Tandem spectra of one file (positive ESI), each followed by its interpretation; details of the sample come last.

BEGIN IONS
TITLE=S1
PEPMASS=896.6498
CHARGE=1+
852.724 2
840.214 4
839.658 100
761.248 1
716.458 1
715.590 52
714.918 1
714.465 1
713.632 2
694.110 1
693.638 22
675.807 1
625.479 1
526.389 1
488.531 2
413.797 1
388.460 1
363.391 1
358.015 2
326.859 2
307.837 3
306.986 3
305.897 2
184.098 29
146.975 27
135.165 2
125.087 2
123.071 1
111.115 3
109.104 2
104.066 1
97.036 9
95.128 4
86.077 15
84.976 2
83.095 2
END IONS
Tentative composition C52H92NNaO7P+. A better scan would help confirm this. Retention 1780 s.

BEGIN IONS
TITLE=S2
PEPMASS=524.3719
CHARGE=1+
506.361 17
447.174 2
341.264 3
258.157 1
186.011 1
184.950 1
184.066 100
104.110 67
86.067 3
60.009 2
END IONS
The ion is C26H55NO7P+. A better scan would help confirm this. Retention 1780 s.

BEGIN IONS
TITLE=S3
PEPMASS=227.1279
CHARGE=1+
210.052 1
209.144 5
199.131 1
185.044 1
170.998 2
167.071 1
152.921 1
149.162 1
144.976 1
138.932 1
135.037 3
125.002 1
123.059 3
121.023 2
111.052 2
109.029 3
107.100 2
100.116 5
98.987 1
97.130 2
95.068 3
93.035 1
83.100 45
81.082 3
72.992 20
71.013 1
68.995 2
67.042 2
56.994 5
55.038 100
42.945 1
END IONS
Tentative composition C12H19O4+. Retention 1780 s.

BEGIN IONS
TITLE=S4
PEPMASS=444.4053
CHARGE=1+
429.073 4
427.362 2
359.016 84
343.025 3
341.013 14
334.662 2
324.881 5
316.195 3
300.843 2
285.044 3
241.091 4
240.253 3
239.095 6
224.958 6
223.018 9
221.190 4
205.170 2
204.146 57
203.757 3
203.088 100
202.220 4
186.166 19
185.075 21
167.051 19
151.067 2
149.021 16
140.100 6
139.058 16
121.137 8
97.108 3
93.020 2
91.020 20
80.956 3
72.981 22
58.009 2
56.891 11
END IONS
Tentative composition C26H54NO4+. Much of the strong signal is not assigned to this ion. Retention 1780 s.

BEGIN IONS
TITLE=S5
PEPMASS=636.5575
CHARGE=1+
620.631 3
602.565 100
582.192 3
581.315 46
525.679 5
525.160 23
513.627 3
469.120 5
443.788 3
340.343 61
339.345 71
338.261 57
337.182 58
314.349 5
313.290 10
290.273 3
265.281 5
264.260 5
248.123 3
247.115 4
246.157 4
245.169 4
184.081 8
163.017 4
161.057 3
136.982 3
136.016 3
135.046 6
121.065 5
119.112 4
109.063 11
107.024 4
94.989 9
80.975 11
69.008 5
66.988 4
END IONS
Tentative composition C39H74NO5+. A better scan would help confirm this. Much of the strong signal is not assigned to this ion. Retention 1780 s.

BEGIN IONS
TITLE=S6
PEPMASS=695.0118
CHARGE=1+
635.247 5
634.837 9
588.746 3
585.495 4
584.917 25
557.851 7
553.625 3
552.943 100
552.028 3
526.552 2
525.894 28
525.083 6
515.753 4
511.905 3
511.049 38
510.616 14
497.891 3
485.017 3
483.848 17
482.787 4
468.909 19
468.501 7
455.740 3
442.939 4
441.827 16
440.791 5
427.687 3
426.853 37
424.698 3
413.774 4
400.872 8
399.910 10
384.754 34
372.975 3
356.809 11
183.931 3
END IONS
Reads as inorganic or metal-containing ion. Retention 1780 s.

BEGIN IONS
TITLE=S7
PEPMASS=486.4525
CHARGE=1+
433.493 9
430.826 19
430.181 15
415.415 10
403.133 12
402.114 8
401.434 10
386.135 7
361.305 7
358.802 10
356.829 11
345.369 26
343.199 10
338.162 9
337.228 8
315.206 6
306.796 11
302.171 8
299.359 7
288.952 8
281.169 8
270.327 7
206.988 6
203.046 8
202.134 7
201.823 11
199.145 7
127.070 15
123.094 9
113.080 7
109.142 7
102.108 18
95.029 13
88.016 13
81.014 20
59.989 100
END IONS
Tentative composition C29H60NO4+. A better scan would help confirm this. Much of the strong signal is not assigned to this ion. Retention 1780 s.

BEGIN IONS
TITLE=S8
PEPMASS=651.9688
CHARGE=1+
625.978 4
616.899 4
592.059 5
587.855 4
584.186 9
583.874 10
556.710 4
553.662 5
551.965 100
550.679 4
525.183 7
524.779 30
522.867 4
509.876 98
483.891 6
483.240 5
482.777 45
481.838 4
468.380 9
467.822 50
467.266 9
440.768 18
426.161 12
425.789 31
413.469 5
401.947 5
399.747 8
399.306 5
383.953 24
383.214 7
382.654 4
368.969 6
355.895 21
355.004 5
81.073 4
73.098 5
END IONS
Reads as inorganic or metal-containing ion. Retention 1781 s.

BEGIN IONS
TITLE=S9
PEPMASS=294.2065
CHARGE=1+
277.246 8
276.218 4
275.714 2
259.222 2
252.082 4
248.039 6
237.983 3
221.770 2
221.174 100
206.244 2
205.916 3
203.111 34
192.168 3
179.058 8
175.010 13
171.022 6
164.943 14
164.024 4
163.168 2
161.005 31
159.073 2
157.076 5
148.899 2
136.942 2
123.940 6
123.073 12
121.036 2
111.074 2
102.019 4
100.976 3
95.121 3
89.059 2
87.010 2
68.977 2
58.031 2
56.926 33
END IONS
Tentative composition C17H28NO3+. Much of the strong signal is not assigned to this ion. Retention 1781 s.

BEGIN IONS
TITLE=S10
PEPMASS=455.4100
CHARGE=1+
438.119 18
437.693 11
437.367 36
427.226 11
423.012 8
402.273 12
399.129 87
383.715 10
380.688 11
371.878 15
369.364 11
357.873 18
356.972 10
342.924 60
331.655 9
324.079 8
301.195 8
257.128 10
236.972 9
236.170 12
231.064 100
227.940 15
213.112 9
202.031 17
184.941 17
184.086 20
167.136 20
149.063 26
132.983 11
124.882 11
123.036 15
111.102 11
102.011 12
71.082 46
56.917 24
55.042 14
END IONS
Tentative composition C28H55O4+. Retention 1781 s.

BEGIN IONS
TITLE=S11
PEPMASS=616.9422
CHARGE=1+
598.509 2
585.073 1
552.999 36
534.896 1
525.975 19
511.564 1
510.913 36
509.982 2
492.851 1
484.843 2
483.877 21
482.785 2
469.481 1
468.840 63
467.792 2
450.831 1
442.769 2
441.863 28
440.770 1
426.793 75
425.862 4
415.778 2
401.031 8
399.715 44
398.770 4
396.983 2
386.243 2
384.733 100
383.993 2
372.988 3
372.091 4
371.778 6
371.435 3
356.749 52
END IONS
Reads as inorganic or metal-containing ion. Retention 1781 s.

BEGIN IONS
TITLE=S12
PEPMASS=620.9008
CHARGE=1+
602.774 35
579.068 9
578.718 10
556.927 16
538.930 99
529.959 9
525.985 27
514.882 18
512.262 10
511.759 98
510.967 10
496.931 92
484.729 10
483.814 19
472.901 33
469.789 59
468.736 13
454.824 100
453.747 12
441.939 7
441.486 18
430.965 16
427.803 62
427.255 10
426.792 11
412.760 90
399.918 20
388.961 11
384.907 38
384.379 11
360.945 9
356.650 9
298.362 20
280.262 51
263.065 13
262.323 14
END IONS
Reads as inorganic or metal-containing ion. Retention 1781 s.

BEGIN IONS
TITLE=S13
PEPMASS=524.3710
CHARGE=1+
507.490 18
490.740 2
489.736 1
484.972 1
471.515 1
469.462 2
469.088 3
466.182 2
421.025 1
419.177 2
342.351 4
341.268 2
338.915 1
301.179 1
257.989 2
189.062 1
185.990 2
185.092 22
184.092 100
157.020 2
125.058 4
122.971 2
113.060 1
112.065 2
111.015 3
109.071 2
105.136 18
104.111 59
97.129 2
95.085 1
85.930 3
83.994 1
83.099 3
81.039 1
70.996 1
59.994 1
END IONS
Tentative composition C26H55NO7P+. Much of the strong signal is not assigned to this ion. Retention 1781 s.

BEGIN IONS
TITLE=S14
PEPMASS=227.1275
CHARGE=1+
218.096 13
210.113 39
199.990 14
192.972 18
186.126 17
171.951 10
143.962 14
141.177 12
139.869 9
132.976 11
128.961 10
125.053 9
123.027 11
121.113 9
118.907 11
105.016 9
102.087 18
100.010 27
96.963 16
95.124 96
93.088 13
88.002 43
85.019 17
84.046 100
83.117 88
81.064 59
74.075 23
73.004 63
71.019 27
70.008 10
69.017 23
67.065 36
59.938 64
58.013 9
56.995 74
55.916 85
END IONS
The ion is C12H19O4+. A better scan would help confirm this. Much of the strong signal is not assigned to this ion. Retention 1781 s.

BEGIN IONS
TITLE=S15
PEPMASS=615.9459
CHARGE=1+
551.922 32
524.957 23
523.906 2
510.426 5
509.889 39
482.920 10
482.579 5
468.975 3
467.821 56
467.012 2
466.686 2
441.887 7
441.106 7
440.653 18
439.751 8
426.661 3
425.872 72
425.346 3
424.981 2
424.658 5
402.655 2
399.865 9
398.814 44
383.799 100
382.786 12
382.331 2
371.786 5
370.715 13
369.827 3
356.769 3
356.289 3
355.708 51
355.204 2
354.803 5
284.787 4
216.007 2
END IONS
Reads as inorganic or metal-containing ion. Retention 1781 s.

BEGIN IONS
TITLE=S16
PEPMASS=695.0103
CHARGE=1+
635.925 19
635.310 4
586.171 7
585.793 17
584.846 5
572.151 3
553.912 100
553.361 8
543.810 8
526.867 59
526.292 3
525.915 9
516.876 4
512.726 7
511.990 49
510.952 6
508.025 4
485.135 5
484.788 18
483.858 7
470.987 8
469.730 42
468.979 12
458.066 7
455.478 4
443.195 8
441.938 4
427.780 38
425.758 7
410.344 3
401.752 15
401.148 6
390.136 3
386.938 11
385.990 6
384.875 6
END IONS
Reads as inorganic or metal-containing ion. Retention 1782 s.

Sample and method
Species: Homo sapiens
MS platform: Orbitrap Eclipse
Preparation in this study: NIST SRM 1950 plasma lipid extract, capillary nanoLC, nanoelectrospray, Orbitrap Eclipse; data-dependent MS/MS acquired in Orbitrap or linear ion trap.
Method: MS/MS in quadrupole linear ion trap
Material: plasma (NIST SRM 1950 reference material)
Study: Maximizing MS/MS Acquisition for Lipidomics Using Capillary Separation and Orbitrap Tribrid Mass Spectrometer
